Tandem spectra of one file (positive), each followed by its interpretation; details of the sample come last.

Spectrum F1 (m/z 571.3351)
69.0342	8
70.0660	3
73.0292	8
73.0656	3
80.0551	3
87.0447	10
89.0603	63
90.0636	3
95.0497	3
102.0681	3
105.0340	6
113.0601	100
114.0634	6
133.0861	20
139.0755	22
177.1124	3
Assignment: Low-mass fragments fit 113.0601 C6H9O2+, 89.0603 C4H9O2+, 87.0447 C4H7O2+, 73.0292 C3H5O2+, 69.0342 C4H5O+. Commonly read as 89.0603 (polyethylene glycol unit), though other structures fit. No confident formula. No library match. Elutes at 6.0 min.

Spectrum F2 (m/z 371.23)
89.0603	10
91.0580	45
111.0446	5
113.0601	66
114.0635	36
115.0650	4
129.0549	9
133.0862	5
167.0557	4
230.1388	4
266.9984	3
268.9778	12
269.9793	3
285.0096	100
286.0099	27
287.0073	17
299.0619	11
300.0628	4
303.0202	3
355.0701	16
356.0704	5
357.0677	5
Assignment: Likely siloxane background ion. A better scan would help confirm this. Estimated probability 0.93. Elutes at 6.1 min.

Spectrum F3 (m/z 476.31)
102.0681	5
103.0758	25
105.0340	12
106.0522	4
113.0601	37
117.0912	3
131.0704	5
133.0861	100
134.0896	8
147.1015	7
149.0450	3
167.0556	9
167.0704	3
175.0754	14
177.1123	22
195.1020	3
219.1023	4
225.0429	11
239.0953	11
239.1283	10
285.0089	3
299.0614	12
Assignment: Low-mass fragments fit 113.0601 C6H9O2+, 103.0758 C5H11O2+. No confident formula. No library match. Elutes at 6.0 min.

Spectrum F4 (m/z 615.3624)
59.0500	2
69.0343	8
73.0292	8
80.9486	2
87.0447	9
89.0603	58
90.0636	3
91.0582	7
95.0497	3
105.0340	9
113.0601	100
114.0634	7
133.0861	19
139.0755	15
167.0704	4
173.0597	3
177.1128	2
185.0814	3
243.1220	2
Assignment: Low-mass fragments fit 113.0601 C6H9O2+, 89.0603 C4H9O2+, 87.0447 C4H7O2+, 73.0292 C3H5O2+, 69.0343 C4H5O+. Commonly read as 89.0603 (polyethylene glycol unit), though other structures fit. No confident formula. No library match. Elutes at 6.1 min.

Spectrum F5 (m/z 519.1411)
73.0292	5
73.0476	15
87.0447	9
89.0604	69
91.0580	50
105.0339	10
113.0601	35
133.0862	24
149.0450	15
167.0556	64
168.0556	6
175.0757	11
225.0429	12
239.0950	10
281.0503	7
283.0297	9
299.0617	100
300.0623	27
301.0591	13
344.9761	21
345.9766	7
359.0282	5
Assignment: Likely siloxane background ion. Estimated probability 0.95. Elutes at 5.9 min.

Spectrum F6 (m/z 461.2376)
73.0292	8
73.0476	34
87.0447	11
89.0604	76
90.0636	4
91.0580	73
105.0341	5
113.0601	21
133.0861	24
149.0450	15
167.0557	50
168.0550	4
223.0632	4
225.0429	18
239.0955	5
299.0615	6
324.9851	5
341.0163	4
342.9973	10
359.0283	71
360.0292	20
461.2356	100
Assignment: Low-mass fragments fit 149.0450 C5H9O5+, 113.0601 C6H9O2+, 89.0604 C4H9O2+, 87.0447 C4H7O2+, 73.0292 C3H5O2+. Commonly read as 89.0604 (polyethylene glycol unit), though other structures fit. No confident formula. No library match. Elutes at 6.0 min.

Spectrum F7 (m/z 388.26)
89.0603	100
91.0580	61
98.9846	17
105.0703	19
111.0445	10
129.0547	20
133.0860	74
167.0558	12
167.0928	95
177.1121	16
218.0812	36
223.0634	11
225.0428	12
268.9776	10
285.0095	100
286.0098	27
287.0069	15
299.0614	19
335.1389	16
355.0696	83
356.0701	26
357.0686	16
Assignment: Low-mass fragments fit 111.0445 C6H7O2+, 105.0703 C8H9+, 89.0603 C4H9O2+. Commonly read as 89.0603 (polyethylene glycol unit), though other structures fit. No confident formula. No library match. Elutes at 5.9 min.

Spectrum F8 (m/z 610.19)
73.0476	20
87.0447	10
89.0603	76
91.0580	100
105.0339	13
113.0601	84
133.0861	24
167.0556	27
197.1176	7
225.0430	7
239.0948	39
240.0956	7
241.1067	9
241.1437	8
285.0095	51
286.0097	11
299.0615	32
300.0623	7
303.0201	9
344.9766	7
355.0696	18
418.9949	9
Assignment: Low-mass fragments fit 113.0601 C6H9O2+, 89.0603 C4H9O2+, 87.0447 C4H7O2+. Commonly read as 89.0603 (polyethylene glycol unit), though other structures fit. No confident formula. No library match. Elutes at 6.0 min.

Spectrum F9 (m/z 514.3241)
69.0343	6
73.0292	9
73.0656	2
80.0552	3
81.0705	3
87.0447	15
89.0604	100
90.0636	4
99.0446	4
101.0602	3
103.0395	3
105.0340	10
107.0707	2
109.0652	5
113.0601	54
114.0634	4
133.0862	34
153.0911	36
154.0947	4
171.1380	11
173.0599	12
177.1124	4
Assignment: Low-mass fragments fit 113.0601 C6H9O2+, 89.0604 C4H9O2+, 87.0447 C4H7O2+, 73.0292 C3H5O2+, 69.0343 C4H5O+. Commonly read as 89.0604 (polyethylene glycol unit), though other structures fit. No confident formula. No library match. Elutes at 6.0 min.

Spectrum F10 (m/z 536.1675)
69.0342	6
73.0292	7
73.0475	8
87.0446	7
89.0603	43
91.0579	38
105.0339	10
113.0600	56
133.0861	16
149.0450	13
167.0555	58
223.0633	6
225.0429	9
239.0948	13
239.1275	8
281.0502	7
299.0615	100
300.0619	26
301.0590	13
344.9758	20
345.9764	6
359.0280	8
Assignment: Low-mass fragments fit 149.0450 C5H9O5+, 113.0600 C6H9O2+, 89.0603 C4H9O2+, 87.0446 C4H7O2+, 73.0292 C3H5O2+, 69.0342 C4H5O+. Commonly read as 89.0603 (polyethylene glycol unit), though other structures fit. No confident formula. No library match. Elutes at 6.0 min.

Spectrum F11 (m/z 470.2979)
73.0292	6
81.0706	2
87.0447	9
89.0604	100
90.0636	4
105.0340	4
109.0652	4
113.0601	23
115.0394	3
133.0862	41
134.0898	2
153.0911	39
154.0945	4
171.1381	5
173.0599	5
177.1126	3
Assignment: Low-mass fragments fit 113.0601 C6H9O2+, 89.0604 C4H9O2+, 87.0447 C4H7O2+, 73.0292 C3H5O2+. Commonly read as 89.0604 (polyethylene glycol unit), though other structures fit. No confident formula. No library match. Elutes at 6.0 min.

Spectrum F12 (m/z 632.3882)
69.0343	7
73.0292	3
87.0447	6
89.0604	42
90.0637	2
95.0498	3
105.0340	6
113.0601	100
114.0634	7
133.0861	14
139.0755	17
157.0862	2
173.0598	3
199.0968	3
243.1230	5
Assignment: Low-mass fragments fit 113.0601 C6H9O2+, 89.0604 C4H9O2+, 87.0447 C4H7O2+, 69.0343 C4H5O+. Commonly read as 89.0604 (polyethylene glycol unit), though other structures fit. No confident formula. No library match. Elutes at 6.0 min.

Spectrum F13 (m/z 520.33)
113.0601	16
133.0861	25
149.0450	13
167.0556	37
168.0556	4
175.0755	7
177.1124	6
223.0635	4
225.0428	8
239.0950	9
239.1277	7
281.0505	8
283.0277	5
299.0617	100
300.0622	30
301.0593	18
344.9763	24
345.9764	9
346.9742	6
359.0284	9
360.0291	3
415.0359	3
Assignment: Likely siloxane background ion. Estimated probability 0.95. Elutes at 6.1 min.

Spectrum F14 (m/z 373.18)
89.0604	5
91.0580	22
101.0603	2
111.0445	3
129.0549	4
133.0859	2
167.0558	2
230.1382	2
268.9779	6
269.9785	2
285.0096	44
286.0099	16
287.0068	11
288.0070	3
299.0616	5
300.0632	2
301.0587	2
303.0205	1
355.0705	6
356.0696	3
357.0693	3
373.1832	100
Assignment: Low-mass fragments fit 129.0549 C6H9O3+, 111.0445 C6H7O2+, 89.0604 C4H9O2+. No confident formula. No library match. Elutes at 6.0 min.

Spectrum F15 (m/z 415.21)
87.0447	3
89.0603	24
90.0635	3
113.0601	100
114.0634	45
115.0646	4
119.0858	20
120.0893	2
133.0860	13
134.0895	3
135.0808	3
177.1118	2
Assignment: Low-mass fragments fit 119.0858 C9H11+, 113.0601 C6H9O2+, 89.0603 C4H9O2+. Commonly read as 89.0603 (polyethylene glycol unit), though other structures fit. No confident formula. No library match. Elutes at 6.1 min.

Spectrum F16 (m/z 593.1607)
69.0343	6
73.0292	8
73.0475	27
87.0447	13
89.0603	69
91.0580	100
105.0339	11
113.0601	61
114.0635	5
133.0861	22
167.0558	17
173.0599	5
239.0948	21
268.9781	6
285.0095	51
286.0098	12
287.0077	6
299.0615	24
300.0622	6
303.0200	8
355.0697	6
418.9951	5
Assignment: Low-mass fragments fit 113.0601 C6H9O2+, 89.0603 C4H9O2+, 87.0447 C4H7O2+, 73.0292 C3H5O2+, 69.0343 C4H5O+. Commonly read as 89.0603 (polyethylene glycol unit), though other structures fit. No confident formula. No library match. Elutes at 6.0 min.

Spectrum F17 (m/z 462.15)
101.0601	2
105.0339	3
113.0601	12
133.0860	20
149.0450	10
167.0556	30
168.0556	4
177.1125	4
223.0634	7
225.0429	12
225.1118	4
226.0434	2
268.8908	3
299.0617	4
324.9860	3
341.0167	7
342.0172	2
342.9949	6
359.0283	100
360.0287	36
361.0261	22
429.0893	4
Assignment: Likely siloxane background ion. Estimated probability 0.95. Elutes at 6.0 min.

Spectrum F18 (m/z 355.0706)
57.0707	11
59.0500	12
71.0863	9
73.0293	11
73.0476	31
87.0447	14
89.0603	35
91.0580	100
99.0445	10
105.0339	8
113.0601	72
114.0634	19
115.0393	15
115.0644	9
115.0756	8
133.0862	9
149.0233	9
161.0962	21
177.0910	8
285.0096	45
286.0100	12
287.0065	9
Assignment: Low-mass fragments fit 115.0756 C6H11O2+, 115.0393 C5H7O3+, 113.0601 C6H9O2+, 99.0445 C5H7O2+, 89.0603 C4H9O2+, 87.0447 C4H7O2+, 73.0293 C3H5O2+, 71.0863 C5H11+, 59.0500 C3H7O+. Commonly read as 89.0603 (polyethylene glycol unit), though other structures fit. No confident formula. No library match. Elutes at 6.0 min.

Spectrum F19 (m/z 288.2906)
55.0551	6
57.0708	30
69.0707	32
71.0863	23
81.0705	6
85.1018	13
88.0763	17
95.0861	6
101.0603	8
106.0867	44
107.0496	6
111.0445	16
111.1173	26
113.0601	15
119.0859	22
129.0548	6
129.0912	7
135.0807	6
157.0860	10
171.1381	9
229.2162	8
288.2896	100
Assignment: Low-mass fragments fit 106.0867 C4H12NO2+, 88.0763 C4H10NO+, 85.1018 C6H13+, 81.0705 C6H9+, 71.0863 C5H11+, 69.0707 C5H9+. No confident formula. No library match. Elutes at 6.1 min.

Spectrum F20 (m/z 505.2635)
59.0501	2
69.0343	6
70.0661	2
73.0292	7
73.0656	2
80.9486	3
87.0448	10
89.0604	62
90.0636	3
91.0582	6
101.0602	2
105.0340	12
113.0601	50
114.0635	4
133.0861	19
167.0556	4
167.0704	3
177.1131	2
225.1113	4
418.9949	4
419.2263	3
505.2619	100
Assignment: Low-mass fragments fit 113.0601 C6H9O2+, 89.0604 C4H9O2+, 87.0448 C4H7O2+, 73.0292 C3H5O2+, 69.0343 C4H5O+. Commonly read as 89.0604 (polyethylene glycol unit), though other structures fit. No confident formula. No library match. Elutes at 6.0 min.

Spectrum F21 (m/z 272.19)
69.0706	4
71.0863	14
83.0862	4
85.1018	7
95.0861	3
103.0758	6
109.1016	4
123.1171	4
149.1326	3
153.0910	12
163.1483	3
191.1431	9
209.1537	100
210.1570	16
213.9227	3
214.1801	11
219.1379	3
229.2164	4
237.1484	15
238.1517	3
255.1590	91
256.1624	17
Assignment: Low-mass fragments fit 85.1018 C6H13+, 71.0863 C5H11+. No confident formula. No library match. Elutes at 6.1 min.

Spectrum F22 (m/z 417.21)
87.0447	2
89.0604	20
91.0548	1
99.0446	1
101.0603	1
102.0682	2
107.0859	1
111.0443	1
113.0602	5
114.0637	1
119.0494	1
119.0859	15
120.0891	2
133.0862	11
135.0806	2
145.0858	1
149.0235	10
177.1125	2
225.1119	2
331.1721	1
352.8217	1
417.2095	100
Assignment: Low-mass fragments fit 119.0859 C9H11+, 113.0602 C6H9O2+, 107.0859 C8H11+, 101.0603 C5H9O2+, 89.0604 C4H9O2+, 87.0447 C4H7O2+. Commonly read as 89.0604 (polyethylene glycol unit), though other structures fit. No confident formula. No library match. Elutes at 6.0 min.

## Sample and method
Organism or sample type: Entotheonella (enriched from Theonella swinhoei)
MS platform: Q Exactive
Study: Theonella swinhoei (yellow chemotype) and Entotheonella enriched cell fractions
